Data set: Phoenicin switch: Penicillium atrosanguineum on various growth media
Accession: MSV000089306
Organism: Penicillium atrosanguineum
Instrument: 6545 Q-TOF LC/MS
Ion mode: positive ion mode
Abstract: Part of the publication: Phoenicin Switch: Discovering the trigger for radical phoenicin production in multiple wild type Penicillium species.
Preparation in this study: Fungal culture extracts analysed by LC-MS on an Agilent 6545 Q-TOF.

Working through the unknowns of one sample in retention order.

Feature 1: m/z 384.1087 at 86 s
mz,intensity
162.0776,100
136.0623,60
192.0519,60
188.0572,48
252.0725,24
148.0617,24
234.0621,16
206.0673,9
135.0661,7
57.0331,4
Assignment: No formula scored well. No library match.

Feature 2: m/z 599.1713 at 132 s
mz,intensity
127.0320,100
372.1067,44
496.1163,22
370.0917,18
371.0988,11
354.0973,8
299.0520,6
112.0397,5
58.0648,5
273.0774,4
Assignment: Low-mass fragments fit 112.0397 C5H6NO2+, 58.0648 C3H8N+. No formula scored well. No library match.

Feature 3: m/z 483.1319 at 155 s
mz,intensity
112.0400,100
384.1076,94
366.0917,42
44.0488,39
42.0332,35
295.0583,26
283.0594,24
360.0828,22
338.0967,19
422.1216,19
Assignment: Low-mass fragments fit 112.0400 C5H6NO2+, 44.0488 C2H6N+, 42.0332 C2H4N+. No formula scored well. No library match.
